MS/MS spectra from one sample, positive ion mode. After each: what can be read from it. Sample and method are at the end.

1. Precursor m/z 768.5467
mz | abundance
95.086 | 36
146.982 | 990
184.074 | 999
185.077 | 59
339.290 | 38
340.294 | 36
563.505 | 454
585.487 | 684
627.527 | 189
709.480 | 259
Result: Tentative composition C43H77NO8P+. The selected precursor is its M+2 isotope peak. RT 19.5 min.

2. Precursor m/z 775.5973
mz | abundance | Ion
146.982 | 999 | 
184.074 | 20 | 
474.299 | 42 | C24H45NO6P+
570.550 | 441 | 
592.532 | 685 | C37H70NO4+
716.525 | 296 | C39H75NO8P+ (C3H9N lost)
775.599 | 123 | precursor
Result: Tentative composition C42H84N2O8P+. This scan alone may not settle the call. RT 19.6 min.

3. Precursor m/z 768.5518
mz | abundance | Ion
95.086 | 22 | 
146.982 | 999 | C2H5NaO4P+
184.074 | 201 | 
453.239 | 26 | 
563.506 | 443 | C36H67O4+
585.488 | 585 | 
709.481 | 183 | C38H71NaO8P+ (C3H9N lost)
768.555 | 68 | precursor
Result: Ion C41H80NNaO8P+, likely [M+Na]+ of C41H80NO8P; structure open. RT 19.6 min.

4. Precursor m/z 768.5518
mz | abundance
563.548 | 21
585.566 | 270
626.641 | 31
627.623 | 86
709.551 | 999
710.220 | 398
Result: Tentative composition C41H80NNaO8P+. This scan alone may not settle the call. RT 19.6 min.

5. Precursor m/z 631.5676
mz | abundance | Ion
95.086 | 639 | C7H11+
97.065 | 128 | C6H9O+
97.101 | 204 | C7H13+
109.102 | 398 | C8H13+
111.117 | 132 | C8H15+
121.102 | 135 | C9H13+
123.117 | 206 | C9H15+
341.306 | 999 | C21H41O3+
395.317 | 128 | C24H43O4+
631.568 | 772 | precursor
Result: Ion C41H75O4+, likely [M+H-H2O]+ of C41H76O5; structure open. Likely class: Glycerolipids. RT 19.6 min.

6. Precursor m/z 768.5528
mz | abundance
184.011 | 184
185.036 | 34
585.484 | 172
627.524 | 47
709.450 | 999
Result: Tentative composition C41H80NNaO8P+. Much of the strong signal is not assigned to this ion. RT 19.8 min.

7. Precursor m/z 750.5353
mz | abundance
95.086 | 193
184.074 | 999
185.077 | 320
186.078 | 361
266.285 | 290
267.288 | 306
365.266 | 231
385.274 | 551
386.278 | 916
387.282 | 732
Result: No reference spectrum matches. Formula: undetermined. By mass alone: 95.086 C7H11+. RT 19.8 min.

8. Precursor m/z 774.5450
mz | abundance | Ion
184.065 | 90 | 
292.313 | 24 | 
385.298 | 340 | C25H39NO2+•
390.330 | 999 | 
633.527 | 20 | 
756.573 | 129 | 
Result: Composition C45H77NO7P+; not identified further. Likely class: Glycerophospholipids. This scan alone may not settle the call. RT 20.0 min.

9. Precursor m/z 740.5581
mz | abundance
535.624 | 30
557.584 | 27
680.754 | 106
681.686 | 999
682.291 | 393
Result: Tentative composition C40H80NNaO7P+. This scan alone may not settle the call. Much of the strong signal is not assigned to this ion. RT 20.0 min.

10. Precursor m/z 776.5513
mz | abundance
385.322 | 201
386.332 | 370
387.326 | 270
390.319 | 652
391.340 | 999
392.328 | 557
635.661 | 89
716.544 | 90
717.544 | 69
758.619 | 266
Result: Tentative composition C45H77NO7P+. The selected precursor is its M+2 isotope peak. RT 20.0 min.

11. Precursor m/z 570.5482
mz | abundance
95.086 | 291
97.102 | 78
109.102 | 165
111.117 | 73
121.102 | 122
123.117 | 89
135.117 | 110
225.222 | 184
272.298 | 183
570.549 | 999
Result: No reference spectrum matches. Formula: undetermined. By mass alone: 135.117 C10H15+, 123.117 C9H15+, 121.102 C9H13+, 111.117 C8H15+, 109.102 C8H13+, 97.102 C7H13+, 95.086 C7H11+. RT 20.0 min.

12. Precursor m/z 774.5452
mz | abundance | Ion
184.027 | 324 | 
185.028 | 77 | 
292.342 | 25 | 
385.270 | 369 | 
390.264 | 999 | C23H36NO4+
632.468 | 31 | 
633.491 | 32 | 
730.464 | 128 | 
731.529 | 83 | 
756.526 | 151 | 
Result: Tentative composition C45H77NO7P+. This scan alone may not settle the call. RT 20.1 min.

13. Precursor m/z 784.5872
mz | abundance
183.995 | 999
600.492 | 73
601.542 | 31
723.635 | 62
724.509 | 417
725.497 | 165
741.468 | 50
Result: Ion C44H83NO8P+, likely [M+H]+ of C44H82NO8P; structure open. This scan alone may not settle the call. RT 20.2 min.

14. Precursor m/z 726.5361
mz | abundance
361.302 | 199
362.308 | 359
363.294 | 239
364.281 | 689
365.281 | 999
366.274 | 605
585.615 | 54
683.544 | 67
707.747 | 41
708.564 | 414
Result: Tentative composition C41H75NO7P+. The selected precursor is its M+2 isotope peak. RT 20.3 min.

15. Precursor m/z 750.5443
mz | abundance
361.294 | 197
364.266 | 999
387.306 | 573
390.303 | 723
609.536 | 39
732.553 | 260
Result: Tentative composition C43H77NO7P+. This scan alone may not settle the call. RT 20.4 min.

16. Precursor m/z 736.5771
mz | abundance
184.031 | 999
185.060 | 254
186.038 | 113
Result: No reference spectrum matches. Ranked ion formulas (unconfirmed): C40H82NO8S+ 0.15. RT 20.4 min.

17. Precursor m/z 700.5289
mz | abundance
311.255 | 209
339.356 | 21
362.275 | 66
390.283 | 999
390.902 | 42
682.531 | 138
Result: Composition C39H75NO7P+; not identified further. RT 20.4 min.

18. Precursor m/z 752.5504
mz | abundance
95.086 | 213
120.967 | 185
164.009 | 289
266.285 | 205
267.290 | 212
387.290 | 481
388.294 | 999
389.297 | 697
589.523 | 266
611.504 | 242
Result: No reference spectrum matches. Formula: undetermined. By mass alone: 95.086 C7H11+. RT 20.4 min.

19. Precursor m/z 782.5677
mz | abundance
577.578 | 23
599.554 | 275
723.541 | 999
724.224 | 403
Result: Tentative composition C42H82NNaO8P+. This scan alone may not settle the call. Much of the strong signal is not assigned to this ion. RT 20.5 min.

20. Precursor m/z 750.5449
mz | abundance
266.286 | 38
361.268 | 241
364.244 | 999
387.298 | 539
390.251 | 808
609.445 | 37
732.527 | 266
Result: Tentative composition C43H77NO7P+. RT 20.5 min.

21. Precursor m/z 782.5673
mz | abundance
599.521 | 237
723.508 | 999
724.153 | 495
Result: Tentative composition C42H82NNaO8P+. This scan alone may not settle the call. Much of the strong signal is not assigned to this ion. RT 20.7 min.

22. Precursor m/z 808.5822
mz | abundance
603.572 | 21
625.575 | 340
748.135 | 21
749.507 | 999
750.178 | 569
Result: Composition C44H84NNaO8P+; not identified further. This scan alone may not settle the call. RT 20.7 min.

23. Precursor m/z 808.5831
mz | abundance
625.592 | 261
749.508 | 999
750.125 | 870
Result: Tentative composition C44H84NNaO8P+. This scan alone may not settle the call. RT 20.9 min.

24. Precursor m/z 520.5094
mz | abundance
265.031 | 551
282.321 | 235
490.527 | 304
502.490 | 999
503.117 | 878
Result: Composition C34H66NO2+; not identified further. This scan alone may not settle the call. Much of the strong signal is not assigned to this ion. RT 20.9 min.

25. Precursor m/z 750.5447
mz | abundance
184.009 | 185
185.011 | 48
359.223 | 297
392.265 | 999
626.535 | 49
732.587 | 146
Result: Tentative composition C43H77NO7P+. This scan alone may not settle the call. RT 21.0 min.

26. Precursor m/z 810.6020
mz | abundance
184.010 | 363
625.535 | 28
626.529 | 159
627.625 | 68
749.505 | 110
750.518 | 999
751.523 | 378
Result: Tentative composition C46H85NO8P+. RT 21.0 min.

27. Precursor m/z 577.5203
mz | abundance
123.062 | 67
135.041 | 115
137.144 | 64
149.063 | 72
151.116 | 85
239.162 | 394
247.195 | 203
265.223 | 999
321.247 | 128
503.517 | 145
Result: Tentative composition C37H69O4+. This scan alone may not settle the call. Much of the strong signal is not assigned to this ion. RT 21.0 min.

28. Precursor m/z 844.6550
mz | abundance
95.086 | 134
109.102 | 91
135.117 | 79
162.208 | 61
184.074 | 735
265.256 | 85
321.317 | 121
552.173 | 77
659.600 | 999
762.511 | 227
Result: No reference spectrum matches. Formula: undetermined. By mass alone: 135.117 C10H15+, 95.086 C7H11+. RT 21.1 min.

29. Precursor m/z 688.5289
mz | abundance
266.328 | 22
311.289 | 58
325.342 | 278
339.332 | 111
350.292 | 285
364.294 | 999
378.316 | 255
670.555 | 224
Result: Composition C38H75NO7P+; not identified further. This scan alone may not settle the call. RT 21.1 min.

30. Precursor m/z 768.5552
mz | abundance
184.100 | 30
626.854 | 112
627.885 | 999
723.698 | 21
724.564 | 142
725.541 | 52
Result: Tentative composition C43H79NO8P+. Much of the strong signal is not assigned to this ion. RT 21.2 min.

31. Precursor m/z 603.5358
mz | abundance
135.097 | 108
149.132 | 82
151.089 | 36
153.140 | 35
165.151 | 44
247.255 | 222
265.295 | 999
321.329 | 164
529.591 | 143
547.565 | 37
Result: Tentative composition C39H71O4+. Much of the strong signal is not assigned to this ion. RT 21.3 min.

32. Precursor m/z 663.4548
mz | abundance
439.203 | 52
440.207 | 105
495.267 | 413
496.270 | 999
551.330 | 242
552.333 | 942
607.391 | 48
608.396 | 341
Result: [M+H]+ of C42H63O4P, probably Tris(2,4-di-tert-butylphenyl)phosphate, CC(C)(C)c1ccc(OP(=O)(Oc2ccc(C(C)(C)C)cc2C(C)(C)C)Oc2ccc(C(C)(C)C)cc2C(C)(C)C)c(C(C)(C)C)c1. RT 21.3 min.

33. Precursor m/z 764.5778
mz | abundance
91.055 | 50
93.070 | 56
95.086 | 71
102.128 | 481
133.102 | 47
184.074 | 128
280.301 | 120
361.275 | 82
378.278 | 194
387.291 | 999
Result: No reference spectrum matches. Formula: undetermined. By mass alone: 102.128 C6H16N+, 95.086 C7H11+, 93.070 C7H9+. RT 21.3 min.

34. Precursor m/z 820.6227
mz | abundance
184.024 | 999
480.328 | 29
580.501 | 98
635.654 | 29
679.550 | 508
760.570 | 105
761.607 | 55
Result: Tentative composition C48H87NO7P+. This scan alone may not settle the call. RT 21.4 min.

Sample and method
Organism: Homo sapiens
Instrument: LTQ Orbitrap Velos
Preparation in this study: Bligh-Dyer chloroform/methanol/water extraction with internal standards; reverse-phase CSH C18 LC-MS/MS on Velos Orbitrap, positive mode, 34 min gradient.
Material: cells
Time: 48 h
Treatment: viral protein orf9c plasmid
Strain: HEK293T
Title: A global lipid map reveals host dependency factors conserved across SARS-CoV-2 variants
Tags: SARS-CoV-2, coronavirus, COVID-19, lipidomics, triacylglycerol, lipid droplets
